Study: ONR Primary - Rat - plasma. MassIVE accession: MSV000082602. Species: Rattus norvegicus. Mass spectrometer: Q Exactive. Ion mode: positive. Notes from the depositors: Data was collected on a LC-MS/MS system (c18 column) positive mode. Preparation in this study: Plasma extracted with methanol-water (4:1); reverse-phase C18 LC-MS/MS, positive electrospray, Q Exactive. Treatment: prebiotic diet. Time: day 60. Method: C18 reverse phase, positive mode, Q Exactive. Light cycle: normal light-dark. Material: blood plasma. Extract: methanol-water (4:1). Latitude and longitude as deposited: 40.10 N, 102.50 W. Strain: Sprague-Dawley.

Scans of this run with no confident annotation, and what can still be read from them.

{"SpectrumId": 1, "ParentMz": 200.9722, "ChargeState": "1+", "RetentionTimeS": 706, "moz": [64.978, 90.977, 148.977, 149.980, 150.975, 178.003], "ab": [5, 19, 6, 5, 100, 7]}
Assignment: Reads as inorganic or metal-containing ion. Estimated probability 0.80.

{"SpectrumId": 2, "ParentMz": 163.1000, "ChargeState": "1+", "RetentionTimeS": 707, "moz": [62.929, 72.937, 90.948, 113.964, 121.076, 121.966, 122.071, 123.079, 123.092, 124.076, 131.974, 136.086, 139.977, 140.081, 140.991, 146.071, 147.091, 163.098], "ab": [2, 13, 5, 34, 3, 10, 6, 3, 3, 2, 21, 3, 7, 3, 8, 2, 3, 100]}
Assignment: Low-mass fragments fit 121.076 C7H9N2+.

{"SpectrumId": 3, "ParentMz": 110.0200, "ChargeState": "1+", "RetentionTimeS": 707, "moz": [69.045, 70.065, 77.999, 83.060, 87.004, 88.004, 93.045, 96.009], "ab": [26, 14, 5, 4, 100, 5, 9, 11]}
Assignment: No confident match or formula.

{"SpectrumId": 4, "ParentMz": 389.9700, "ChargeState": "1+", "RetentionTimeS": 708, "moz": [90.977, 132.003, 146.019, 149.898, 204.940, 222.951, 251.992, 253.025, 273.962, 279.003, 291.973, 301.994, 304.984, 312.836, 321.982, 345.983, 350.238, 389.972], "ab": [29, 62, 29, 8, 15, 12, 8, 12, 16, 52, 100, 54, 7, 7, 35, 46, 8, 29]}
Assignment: Reads as inorganic or metal-containing ion. This scan alone may not settle the call. Estimated probability 0.78.

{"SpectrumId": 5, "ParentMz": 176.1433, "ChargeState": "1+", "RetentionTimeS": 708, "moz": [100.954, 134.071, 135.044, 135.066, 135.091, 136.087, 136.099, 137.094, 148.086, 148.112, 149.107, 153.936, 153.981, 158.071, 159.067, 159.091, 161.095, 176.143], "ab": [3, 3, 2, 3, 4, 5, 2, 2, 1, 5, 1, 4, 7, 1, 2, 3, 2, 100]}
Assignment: Tentative composition C12H18N+.

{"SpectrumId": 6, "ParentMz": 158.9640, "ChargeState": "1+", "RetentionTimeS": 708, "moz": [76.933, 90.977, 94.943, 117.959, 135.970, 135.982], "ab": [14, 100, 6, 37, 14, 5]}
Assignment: Reads as inorganic or metal-containing ion. Estimated probability 0.80.

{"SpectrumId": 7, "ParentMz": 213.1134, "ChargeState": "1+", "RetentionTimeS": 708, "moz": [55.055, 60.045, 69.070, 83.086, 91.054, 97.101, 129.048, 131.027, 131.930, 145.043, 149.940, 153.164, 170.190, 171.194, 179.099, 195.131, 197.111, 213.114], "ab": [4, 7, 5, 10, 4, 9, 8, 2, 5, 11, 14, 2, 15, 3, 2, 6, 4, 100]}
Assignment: Reads as inorganic or metal-containing ion. This scan alone may not settle the call. Estimated probability 0.78.

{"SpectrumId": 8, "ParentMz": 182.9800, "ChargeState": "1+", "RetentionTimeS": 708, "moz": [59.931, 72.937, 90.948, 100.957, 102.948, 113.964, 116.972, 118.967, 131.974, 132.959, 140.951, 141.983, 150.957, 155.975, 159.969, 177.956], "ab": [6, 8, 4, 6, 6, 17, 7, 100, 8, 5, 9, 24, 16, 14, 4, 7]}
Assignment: Reads as inorganic or metal-containing ion. Estimated probability 0.80.
